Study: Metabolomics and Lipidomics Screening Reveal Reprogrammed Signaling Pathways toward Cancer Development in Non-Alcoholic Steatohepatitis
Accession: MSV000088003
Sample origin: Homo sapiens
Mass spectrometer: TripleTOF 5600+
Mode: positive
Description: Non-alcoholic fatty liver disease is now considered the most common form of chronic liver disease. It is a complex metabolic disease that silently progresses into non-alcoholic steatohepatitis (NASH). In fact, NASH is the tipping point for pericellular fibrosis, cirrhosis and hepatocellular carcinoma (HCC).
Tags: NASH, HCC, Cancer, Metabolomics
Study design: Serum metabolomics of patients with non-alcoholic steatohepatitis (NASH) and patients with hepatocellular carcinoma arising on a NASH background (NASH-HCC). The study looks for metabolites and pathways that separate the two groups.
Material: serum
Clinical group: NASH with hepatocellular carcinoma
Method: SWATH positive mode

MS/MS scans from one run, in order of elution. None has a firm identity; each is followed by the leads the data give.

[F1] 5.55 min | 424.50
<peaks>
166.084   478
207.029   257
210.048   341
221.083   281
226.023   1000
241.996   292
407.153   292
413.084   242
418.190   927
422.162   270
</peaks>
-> Likely siloxane background ion. This scan alone may not settle the call. Estimated probability 0.93.

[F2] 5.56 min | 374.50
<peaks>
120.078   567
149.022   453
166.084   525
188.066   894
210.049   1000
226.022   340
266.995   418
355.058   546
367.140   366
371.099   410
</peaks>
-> Likely siloxane background ion. This scan alone may not settle the call. Estimated probability 0.93.

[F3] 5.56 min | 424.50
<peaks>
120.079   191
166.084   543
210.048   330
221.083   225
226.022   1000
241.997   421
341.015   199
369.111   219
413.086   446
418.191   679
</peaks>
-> Likely siloxane background ion. This scan alone may not settle the call. Estimated probability 0.93.

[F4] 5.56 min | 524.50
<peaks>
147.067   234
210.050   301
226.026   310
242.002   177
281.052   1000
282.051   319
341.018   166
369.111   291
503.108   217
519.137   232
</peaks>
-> Likely siloxane background ion. This scan alone may not settle the call. Estimated probability 0.93.

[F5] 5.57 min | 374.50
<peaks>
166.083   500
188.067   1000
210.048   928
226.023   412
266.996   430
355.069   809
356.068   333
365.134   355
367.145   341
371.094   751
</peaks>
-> Likely siloxane background ion. This scan alone may not settle the call. Estimated probability 0.93.

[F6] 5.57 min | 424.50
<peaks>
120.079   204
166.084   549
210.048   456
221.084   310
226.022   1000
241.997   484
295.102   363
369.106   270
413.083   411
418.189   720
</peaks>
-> Likely siloxane background ion. This scan alone may not settle the call. Estimated probability 0.93.

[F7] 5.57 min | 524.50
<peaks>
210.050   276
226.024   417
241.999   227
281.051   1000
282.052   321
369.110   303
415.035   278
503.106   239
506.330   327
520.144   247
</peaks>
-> Likely siloxane background ion. This scan alone may not settle the call. Estimated probability 0.93.

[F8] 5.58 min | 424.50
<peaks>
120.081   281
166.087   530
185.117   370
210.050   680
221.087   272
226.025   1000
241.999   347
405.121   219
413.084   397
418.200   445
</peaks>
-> Likely siloxane background ion. This scan alone may not settle the call. Estimated probability 0.93.

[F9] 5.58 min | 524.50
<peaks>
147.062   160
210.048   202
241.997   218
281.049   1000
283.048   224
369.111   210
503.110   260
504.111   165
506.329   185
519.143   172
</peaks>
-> Likely siloxane background ion. This scan alone may not settle the call. Estimated probability 0.93.

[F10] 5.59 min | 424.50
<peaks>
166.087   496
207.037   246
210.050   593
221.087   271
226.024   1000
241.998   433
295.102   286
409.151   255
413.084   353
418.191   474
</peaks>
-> Likely siloxane background ion. This scan alone may not settle the call. Estimated probability 0.93.

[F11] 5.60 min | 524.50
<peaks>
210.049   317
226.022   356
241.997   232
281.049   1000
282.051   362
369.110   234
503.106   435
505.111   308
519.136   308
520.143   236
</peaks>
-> Likely siloxane background ion. This scan alone may not settle the call. Estimated probability 0.93.

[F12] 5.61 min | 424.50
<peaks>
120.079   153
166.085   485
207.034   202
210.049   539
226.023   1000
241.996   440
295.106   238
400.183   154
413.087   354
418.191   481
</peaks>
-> Likely siloxane background ion. This scan alone may not settle the call. Estimated probability 0.93.

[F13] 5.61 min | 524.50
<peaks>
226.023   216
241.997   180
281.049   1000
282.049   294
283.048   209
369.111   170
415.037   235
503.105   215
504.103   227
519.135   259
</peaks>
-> Likely siloxane background ion. This scan alone may not settle the call. Estimated probability 0.93.

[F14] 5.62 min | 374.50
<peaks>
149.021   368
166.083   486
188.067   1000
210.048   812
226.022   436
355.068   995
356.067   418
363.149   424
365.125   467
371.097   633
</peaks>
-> Likely siloxane background ion. This scan alone may not settle the call. Estimated probability 0.93.

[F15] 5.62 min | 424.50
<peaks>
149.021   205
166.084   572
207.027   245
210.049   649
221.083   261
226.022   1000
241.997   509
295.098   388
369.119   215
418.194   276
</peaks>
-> Likely siloxane background ion. This scan alone may not settle the call. Estimated probability 0.93.

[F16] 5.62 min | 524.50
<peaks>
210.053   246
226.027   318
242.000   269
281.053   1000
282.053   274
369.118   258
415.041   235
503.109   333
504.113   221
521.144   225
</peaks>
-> Likely siloxane background ion. This scan alone may not settle the call. Estimated probability 0.93.

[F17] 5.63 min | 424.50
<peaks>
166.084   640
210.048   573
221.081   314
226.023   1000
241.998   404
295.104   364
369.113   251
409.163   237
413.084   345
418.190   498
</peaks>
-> Likely siloxane background ion. This scan alone may not settle the call. Estimated probability 0.93.

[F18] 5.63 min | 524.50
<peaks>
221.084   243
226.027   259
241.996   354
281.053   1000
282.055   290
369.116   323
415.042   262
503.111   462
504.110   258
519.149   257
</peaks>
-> Likely siloxane background ion. This scan alone may not settle the call. Estimated probability 0.93.

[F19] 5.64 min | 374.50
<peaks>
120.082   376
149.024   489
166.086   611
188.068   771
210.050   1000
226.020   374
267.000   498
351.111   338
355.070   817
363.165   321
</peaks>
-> Likely siloxane background ion. This scan alone may not settle the call. Estimated probability 0.93.

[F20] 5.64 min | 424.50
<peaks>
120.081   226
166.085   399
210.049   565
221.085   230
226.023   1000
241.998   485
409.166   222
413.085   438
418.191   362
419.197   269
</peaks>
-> Likely siloxane background ion. This scan alone may not settle the call. Estimated probability 0.93.

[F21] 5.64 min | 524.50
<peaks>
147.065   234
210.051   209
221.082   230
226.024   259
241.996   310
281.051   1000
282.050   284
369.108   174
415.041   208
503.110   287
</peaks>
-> Likely siloxane background ion. This scan alone may not settle the call. Estimated probability 0.93.

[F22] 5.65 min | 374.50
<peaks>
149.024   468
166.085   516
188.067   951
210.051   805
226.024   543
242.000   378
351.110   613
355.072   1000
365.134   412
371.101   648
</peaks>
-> Likely siloxane background ion. This scan alone may not settle the call. Estimated probability 0.93.

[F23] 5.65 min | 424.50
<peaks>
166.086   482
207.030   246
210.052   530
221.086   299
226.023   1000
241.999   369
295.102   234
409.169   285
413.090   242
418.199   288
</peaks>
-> Likely siloxane background ion. This scan alone may not settle the call. Estimated probability 0.93.

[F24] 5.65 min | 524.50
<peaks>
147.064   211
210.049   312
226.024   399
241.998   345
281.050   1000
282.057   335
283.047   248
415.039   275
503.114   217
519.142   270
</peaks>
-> Likely siloxane background ion. This scan alone may not settle the call. Estimated probability 0.93.

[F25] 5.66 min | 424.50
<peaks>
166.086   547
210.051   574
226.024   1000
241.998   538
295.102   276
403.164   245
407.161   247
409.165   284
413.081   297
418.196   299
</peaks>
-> Likely siloxane background ion. This scan alone may not settle the call. Estimated probability 0.93.

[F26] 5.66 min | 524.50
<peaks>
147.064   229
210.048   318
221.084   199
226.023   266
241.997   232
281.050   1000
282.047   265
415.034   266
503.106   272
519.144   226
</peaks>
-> Likely siloxane background ion. This scan alone may not settle the call. Estimated probability 0.93.

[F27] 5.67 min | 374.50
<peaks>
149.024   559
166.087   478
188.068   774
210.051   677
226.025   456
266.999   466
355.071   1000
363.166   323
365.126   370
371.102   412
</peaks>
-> Likely siloxane background ion. This scan alone may not settle the call. Estimated probability 0.93.

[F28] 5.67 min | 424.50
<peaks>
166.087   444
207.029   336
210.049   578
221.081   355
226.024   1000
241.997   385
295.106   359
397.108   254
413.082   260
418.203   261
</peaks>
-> Likely siloxane background ion. This scan alone may not settle the call. Estimated probability 0.93.

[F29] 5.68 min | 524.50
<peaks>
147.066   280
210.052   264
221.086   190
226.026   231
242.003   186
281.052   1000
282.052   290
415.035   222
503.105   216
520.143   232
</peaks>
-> Likely siloxane background ion. Estimated probability 0.95.

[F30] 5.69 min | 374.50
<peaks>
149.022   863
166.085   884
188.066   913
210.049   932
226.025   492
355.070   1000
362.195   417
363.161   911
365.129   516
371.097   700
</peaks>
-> Likely siloxane background ion. This scan alone may not settle the call. Estimated probability 0.93.

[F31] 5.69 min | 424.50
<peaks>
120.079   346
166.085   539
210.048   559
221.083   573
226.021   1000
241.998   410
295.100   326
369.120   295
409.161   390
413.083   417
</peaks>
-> Likely siloxane background ion. This scan alone may not settle the call. Estimated probability 0.93.

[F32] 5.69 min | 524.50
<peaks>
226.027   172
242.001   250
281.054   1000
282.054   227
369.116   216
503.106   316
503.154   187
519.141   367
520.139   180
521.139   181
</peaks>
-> Likely siloxane background ion. This scan alone may not settle the call. Estimated probability 0.93.

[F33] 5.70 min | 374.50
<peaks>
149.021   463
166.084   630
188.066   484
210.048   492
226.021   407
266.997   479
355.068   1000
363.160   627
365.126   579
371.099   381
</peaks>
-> Likely siloxane background ion. This scan alone may not settle the call. Estimated probability 0.93.

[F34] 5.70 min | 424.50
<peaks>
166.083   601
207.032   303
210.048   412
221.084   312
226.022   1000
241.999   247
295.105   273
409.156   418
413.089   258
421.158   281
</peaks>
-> Likely siloxane background ion. This scan alone may not settle the call. Estimated probability 0.93.
